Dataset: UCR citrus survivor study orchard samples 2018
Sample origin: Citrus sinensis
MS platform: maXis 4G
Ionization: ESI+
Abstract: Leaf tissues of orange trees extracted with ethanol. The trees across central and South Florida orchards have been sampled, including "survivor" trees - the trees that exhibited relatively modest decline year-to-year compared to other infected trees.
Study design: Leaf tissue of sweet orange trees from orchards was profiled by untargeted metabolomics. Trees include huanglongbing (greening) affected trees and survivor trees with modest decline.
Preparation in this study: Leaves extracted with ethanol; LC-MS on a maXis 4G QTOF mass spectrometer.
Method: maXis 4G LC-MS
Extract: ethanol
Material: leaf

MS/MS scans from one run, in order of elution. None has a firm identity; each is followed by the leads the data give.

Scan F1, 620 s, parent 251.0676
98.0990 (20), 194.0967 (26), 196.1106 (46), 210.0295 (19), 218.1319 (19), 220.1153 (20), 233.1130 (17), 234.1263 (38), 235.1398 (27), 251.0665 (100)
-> Composition C14H12NaO3+; not identified further. Another ion of the same compound would help confirm this. Much of the strong signal is not assigned to this ion.

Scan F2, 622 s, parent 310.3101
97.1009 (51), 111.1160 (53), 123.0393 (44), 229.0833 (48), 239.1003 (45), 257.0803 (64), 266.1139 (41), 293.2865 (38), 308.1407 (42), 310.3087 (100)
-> Composition C20H40NO+; not identified further. A better scan would help confirm this. Much of the strong signal is not assigned to this ion.

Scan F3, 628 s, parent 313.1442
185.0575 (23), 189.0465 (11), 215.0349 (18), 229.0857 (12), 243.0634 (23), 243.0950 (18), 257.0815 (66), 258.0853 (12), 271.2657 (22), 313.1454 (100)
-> Neutral losses: C4H8 to 257.0815.

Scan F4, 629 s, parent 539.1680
252.1768 (7), 256.2643 (10), 272.0553 (7), 281.0787 (100, C17H13O4+), 282.0819 (22), 299.0905 (20, C17H15O5+), 299.1256 (9, C18H19O4+), 313.1458 (7), 470.3271 (11), 537.2834 (10)
-> Composition C30H28NaO8+; not identified further. A better scan would help confirm this. Confidence 0.92.

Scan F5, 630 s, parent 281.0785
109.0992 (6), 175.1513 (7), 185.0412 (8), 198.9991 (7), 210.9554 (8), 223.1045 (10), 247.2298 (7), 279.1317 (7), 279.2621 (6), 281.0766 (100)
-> Tentative composition C15H14NaO4+. A better scan would help confirm this.

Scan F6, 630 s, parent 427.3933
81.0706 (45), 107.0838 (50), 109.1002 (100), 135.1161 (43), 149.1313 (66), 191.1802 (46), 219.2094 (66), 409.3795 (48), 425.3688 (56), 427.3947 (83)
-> Candidate ion formulas, none certain: C30H51O+ (score 0.75, explains 44%). If C30H51O+: assigned ions: 409.3795 C30H49+, 219.2094 C16H27+, 149.1313 C11H17+, 135.1161 C10H15+, 109.1002 C8H13+.

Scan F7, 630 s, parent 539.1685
121.0269 (11, C7H5O2+), 252.1751 (10), 281.0790 (100, C17H13O4+), 282.0880 (9), 282.2788 (10), 299.0874 (26, C15H16NaO5+), 337.1084 (12), 381.2058 (10), 480.2043 (9), 537.2524 (14)
-> Composition C30H28NaO8+; not identified further. A better scan would help confirm this. Confidence 0.91.

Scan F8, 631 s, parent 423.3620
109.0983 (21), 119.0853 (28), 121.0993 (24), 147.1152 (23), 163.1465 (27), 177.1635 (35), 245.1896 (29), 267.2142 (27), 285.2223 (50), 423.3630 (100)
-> Low-mass fragments fit 119.0853 C9H11+.

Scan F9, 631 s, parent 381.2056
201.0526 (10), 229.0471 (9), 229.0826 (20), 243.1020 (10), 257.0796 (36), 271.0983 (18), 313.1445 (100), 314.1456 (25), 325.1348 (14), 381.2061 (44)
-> Tentative composition C24H29O4+. A better scan would help confirm this.

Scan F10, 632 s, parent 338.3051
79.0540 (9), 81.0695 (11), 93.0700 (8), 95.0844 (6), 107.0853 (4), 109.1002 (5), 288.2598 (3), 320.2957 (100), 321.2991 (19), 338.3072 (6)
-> Tentative composition C21H40NO2+.

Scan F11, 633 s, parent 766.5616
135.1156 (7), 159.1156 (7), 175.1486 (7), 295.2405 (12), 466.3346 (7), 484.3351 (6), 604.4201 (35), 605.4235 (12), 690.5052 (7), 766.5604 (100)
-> Low-mass fragments fit 159.1156 C12H15+, 135.1156 C10H15+.

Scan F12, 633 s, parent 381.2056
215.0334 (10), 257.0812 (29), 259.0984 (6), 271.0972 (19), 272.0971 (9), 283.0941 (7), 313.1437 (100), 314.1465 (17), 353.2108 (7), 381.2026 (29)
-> Tentative composition C24H29O4+. A better scan would help confirm this.

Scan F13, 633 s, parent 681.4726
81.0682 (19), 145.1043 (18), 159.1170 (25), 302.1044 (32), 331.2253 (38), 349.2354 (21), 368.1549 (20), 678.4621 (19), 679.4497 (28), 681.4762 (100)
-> No annotation.

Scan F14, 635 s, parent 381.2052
187.0365 (8), 203.0339 (9), 229.0486 (9, C13H9O4+), 257.0778 (14), 258.0833 (10), 271.0953 (23, C16H15O4+), 313.1427 (100, C19H21O4+ loss of C5H8), 314.1465 (19), 379.1939 (8), 381.2010 (30)
-> Tentative composition C24H29O4+. A better scan would help confirm this. Confidence 0.82.
Possible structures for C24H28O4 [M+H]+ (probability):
Ponfolin, C=CC(C)(C)Oc1c2c(c(C(C)(C)C=C)c3oc(=O)ccc13)OC(C)(C)C=C2: 0.15
C=CC(C)(CCC=C(C)C)c1c2c(c(O)c3ccc(=O)oc13)C=CC(C)(C)O2: 0.06
Kinocoumarin, C=CC(C)(C)C1=Cc2c(c(C(C)(C)C=C)c3oc(=O)ccc3c2O)OC1(C)C: 0.05
none of these: 0.74

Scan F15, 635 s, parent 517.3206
168.0797 (5, C12H10N+), 181.0893 (15), 196.1106 (22, C14H14N+), 229.0484 (9), 234.1255 (5, C17H16N+), 250.1596 (8), 252.1738 (100, C18H22N+), 253.1802 (22, C18H23N+•), 259.0970 (23, C18H13NO+•), 260.0958 (7)
-> Tentative composition C36H41N2O+. A better scan would help confirm this. Confidence 0.78.

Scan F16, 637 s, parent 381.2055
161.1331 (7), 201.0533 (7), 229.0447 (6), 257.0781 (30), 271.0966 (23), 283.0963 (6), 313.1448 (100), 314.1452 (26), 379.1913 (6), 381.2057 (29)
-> Tentative composition C24H29O4+. A better scan would help confirm this.

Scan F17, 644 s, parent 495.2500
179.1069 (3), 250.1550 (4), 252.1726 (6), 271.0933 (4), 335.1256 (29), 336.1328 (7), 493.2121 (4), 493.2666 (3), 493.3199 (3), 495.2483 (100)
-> No confident match or formula.

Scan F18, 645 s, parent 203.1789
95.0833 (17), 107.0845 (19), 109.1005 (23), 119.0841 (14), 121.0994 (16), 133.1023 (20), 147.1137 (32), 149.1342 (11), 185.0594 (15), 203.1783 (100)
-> Composition C15H23+; not identified further. A better scan would help confirm this.

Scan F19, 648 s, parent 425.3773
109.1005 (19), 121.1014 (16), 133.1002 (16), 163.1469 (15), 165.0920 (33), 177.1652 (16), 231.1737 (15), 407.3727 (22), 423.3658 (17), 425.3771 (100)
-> Composition C30H49O+; not identified further.

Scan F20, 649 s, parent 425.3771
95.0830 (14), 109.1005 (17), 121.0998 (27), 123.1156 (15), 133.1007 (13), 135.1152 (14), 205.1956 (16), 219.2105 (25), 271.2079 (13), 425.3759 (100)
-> Composition C30H49O+; not identified further.

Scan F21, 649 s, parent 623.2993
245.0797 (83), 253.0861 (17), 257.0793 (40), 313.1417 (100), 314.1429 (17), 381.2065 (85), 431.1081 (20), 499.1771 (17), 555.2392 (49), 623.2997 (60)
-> Composition C39H43O7+; not identified further. Another ion of the same compound would help confirm this.

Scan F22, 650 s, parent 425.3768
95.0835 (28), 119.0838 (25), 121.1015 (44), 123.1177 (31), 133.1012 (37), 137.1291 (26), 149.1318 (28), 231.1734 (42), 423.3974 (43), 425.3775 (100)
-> Composition C30H49O+; not identified further.

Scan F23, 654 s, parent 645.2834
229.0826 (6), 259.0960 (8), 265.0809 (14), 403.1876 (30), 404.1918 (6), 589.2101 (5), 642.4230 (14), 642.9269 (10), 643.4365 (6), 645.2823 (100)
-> Composition C39H42NaO7+; not identified further. A better scan would help confirm this.

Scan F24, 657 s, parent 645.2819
265.0827 (21, C15H14NaO3+), 266.0859 (5), 403.1880 (23, C26H27O4+), 404.1907 (6), 405.1971 (1), 419.3148 (1), 589.2173 (1, C35H34NaO7+ loss of C4H8), 642.4266 (2), 642.9216 (1), 645.2822 (100, precursor)
-> Ion C39H42NaO7+, likely [M+Na]+ of C39H42O7; structure open. A better scan would help confirm this. Confidence 0.71.

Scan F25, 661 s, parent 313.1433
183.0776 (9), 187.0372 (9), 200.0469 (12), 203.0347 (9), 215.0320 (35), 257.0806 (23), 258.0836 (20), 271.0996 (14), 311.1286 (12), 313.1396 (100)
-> Neutral losses: C4H8 to 257.0806.

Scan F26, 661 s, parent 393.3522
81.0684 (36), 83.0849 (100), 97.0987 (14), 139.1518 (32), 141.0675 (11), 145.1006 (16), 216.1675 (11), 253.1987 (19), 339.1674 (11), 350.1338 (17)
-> Low-mass fragments fit 145.1006 C11H13+, 83.0849 C6H11+.

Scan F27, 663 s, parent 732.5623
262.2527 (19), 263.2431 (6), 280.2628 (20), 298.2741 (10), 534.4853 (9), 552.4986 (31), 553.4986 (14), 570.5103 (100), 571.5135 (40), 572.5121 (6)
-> Tentative composition C40H78NO10+. A better scan would help confirm this.

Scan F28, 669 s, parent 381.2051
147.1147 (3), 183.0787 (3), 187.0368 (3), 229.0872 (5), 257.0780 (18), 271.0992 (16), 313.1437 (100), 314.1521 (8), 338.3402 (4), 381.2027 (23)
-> Tentative composition C24H29O4+. A better scan would help confirm this.

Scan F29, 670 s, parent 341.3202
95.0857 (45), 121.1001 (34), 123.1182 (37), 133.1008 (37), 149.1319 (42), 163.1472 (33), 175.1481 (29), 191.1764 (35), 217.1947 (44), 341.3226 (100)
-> Low-mass fragments fit 163.1472 C12H19+, 149.1319 C11H17+, 133.1008 C10H13+, 121.1001 C9H13+.

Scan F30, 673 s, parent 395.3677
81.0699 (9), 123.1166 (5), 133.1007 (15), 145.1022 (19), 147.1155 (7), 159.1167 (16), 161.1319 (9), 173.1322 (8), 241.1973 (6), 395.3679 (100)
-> Low-mass fragments fit 173.1322 C13H17+, 161.1319 C12H17+, 147.1155 C11H15+, 133.1007 C10H13+, 123.1166 C9H15+, 81.0699 C6H9+.

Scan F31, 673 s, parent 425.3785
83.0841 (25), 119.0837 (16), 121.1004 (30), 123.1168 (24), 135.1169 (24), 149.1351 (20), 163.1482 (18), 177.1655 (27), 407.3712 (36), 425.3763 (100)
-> Composition C30H49O+; not identified further. A better scan would help confirm this.

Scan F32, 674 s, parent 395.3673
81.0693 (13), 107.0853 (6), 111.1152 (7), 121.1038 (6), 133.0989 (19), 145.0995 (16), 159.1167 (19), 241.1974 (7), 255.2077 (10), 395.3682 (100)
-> Low-mass fragments fit 107.0853 C8H11+, 81.0693 C6H9+.

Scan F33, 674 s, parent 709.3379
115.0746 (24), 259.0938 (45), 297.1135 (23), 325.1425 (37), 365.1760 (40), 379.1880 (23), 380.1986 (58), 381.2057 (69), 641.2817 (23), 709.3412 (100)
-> Low-mass fragments fit 115.0746 C6H11O2+.

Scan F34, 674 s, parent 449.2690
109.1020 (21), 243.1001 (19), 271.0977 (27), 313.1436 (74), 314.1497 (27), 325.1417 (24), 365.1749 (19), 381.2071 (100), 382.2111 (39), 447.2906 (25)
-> Tentative composition C29H37O4+. A better scan would help confirm this.
